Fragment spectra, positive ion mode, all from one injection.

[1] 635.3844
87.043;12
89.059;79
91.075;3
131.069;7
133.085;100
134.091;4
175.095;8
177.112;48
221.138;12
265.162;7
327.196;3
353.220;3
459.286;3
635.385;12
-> Likely HO-PEG14-OH, OCCOCCOCCOCCOCCOCCOCCOCCOCCOCCOCCOCCOCCOCCO (C28H58O15, [M+H]+). Likely class: Organooxygen compounds. (p = 0.80). tR 149 s.
Chance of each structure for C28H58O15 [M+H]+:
HO-PEG14-OH, OCCOCCOCCOCCOCCOCCOCCOCCOCCOCCOCCOCCOCCOCCO: 0.80
other: 0.20

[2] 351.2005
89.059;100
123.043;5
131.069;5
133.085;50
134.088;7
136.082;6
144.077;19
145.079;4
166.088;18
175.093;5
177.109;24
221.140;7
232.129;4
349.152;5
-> Best ion formula, uncertain: C16H31O8+. A better scan would help confirm this. (p = 0.67). tR 150 s.
Chance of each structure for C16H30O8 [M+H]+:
OCCOCCOCCOCC#CCOCCOCCOCCO: 0.06
C#COCCOCCOCCOCCOCCOCCOCCO: 0.04
other: 0.90

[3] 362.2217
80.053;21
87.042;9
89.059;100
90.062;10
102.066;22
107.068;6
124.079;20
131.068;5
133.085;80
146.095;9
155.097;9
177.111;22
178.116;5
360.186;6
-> By mass alone: 146.095 C10H12N+, 89.059 C4H9O2+, 87.042 C4H7O2+. tR 151 s.

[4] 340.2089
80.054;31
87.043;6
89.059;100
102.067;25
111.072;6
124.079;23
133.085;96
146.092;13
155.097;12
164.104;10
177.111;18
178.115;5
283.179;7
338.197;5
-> By mass alone: 133.085 C6H13O3+, 89.059 C4H9O2+, 87.043 C4H7O2+. tR 151 s.

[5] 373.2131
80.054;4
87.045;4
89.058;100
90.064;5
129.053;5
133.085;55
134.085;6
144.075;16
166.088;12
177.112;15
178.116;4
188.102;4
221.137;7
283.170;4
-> Probably not a sample metabolite as such: magnesium adduct ion, MgC11H33N4O8+. (p = 0.58). tR 151 s.

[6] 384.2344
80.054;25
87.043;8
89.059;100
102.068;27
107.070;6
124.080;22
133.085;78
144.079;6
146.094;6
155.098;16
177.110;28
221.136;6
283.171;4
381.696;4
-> By mass alone: 107.070 C4H11O3+, 89.059 C4H9O2+, 87.043 C4H7O2+. tR 152 s.

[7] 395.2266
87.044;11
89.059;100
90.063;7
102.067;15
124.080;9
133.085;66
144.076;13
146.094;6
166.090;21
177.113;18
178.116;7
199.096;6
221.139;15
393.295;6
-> Probably not a sample metabolite as such: magnesium adduct ion, MgC18H33N3O5+. (p = 0.52). tR 152 s.

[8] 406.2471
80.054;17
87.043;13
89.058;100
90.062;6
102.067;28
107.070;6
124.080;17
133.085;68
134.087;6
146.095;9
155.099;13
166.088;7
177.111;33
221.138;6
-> By mass alone: 146.095 C10H12N+, 107.070 C4H11O3+, 89.058 C4H9O2+, 87.043 C4H7O2+. tR 153 s.

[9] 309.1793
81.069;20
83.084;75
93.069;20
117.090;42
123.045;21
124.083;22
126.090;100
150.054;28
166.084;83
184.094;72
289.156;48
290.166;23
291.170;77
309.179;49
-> Best ion formula, uncertain: C16H25N2O4+. A better scan would help confirm this. tR 154 s.

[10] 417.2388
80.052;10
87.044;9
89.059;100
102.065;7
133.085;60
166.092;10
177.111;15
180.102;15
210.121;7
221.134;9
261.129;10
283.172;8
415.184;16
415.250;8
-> By mass alone: 133.085 C6H13O3+, 102.065 C3H8N3O+, 89.059 C4H9O2+, 87.044 C4H7O2+. tR 154 s.

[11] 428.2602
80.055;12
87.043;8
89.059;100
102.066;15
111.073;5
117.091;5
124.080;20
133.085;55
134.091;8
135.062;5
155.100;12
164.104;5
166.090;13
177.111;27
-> By mass alone: 117.091 C6H13O2+, 89.059 C4H9O2+, 87.043 C4H7O2+. tR 155 s.

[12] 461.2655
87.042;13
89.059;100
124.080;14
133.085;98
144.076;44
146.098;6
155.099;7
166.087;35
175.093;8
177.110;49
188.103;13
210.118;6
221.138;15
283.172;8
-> By mass alone: 133.085 C6H13O3+, 89.059 C4H9O2+. tR 155 s.

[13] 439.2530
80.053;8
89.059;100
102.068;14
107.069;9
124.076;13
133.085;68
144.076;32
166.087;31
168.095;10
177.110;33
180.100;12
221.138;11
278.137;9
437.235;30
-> By mass alone: 107.069 C4H11O3+, 89.059 C4H9O2+. tR 155 s.

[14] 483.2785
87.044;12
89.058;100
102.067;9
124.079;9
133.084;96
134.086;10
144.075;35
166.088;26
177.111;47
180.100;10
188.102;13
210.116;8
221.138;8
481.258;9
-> By mass alone: 89.058 C4H9O2+, 87.044 C4H7O2+. tR 156 s.

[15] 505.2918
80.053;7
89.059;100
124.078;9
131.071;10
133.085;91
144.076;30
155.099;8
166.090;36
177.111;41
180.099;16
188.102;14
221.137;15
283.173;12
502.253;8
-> By mass alone: 133.085 C6H13O3+, 89.059 C4H9O2+. tR 157 s.

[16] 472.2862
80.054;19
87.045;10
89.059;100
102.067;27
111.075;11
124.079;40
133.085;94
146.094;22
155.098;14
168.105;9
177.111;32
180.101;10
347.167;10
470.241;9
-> By mass alone: 133.085 C6H13O3+, 89.059 C4H9O2+. tR 157 s.

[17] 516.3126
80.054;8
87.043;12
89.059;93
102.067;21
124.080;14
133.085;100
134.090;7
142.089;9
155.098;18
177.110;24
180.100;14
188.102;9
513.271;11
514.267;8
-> By mass alone: 133.085 C6H13O3+, 89.059 C4H9O2+, 87.043 C4H7O2+. tR 159 s.

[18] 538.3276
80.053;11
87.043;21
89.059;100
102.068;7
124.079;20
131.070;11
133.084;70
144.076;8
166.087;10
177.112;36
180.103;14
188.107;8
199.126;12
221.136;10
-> By mass alone: 89.059 C4H9O2+, 87.043 C4H7O2+. tR 160 s.

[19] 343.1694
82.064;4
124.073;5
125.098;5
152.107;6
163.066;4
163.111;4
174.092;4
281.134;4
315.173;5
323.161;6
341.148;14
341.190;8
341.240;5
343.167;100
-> Precursor loses HF to 323.161, CO to 315.173. By mass alone: 82.064 C5H8N+. tR 163 s.

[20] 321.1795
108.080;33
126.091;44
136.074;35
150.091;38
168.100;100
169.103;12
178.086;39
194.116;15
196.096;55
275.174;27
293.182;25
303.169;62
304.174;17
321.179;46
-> Precursor loses CO to 293.182. C17H25N2O4+; most likely C17H24N2O4 as [M+H]+. No structure assigned. (p = 0.90). tR 164 s.

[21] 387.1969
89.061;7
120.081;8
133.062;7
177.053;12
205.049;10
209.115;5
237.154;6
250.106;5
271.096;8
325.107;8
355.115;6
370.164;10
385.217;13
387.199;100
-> Not annotated. tR 165 s.

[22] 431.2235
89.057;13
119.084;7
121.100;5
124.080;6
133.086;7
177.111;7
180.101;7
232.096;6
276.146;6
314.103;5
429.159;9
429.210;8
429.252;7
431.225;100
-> By mass alone: 133.086 C6H13O3+, 121.100 C9H13+. tR 167 s.

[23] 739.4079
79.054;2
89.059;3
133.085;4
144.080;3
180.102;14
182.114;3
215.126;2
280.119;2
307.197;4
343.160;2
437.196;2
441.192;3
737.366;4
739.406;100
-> Ion formula C33H64NaO16+; adduct and structure open. This ion alone may not settle the call. tR 172 s.

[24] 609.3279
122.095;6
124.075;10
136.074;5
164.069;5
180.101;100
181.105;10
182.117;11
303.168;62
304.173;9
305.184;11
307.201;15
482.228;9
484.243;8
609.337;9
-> C33H45N4O7+; most likely C33H44N4O7 as [M+H]+. No structure assigned. Likely class: Tetrapyrroles and derivatives. (p = 0.83). tR 173 s.
Chance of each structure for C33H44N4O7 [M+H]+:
CCC1=C(C)C(Cc2[nH]c(Cc3[nH]c(CC4NC(=O)C(C)=C4CCO)c(C)c3CCC(=O)O)c(CCC(=O)O)c2C)NC1=O: 0.30
CC=C1C(=O)NC(Cc2[nH]c(Cc3[nH]c(=CC4NC(=O)C(C)C4CC)c(=CO)c3CCC(=O)O)c(CCC(=O)O)c2C)C1C: 0.04
CCC1C(=O)NC(Cc2[nH]c(Cc3[nH]c(C=C4NC(=O)C(C)C4CC)c(C)c3CCC(=O)O)c(CCC(=O)O)c2C)C1=CO: 0.04
other: 0.62

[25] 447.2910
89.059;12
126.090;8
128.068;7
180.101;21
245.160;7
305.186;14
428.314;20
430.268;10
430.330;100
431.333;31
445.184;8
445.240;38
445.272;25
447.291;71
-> Best ion formula, uncertain: C21H44NaO8+. This ion alone may not settle the call. Much of the strong signal is not assigned to this ion. tR 173 s.

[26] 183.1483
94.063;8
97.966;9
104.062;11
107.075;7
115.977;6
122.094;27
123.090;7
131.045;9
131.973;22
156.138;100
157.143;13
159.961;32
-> Ion formula C10H19N2O+; adduct and structure open. A better scan would help confirm this. tR 176 s.

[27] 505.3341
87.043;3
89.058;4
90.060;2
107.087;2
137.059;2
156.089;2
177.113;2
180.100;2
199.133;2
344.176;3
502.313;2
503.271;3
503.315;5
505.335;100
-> By mass alone: 89.058 C4H9O2+, 87.043 C4H7O2+. tR 178 s.

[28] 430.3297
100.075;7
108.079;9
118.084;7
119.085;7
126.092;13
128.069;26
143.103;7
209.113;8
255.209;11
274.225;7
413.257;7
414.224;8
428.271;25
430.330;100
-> Best ion formula, uncertain: C27H44NO3+. tR 183 s.

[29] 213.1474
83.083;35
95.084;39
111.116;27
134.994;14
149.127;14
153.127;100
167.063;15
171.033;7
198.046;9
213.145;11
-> Best ion formula, uncertain: C12H21O3+. (p = 0.74). tR 183 s.
Chance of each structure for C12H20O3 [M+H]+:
1-(2-oxocyclohexyl)butyl acetate, CCCC(OC(C)=O)C1CCCCC1=O: 0.12
other: 0.88

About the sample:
Organism or sample type: Homo sapiens
Acquired on: maXis
Material: feces (swab extract)
Extract: 90% ethanol
Project: AMG 500 09202016
MassIVE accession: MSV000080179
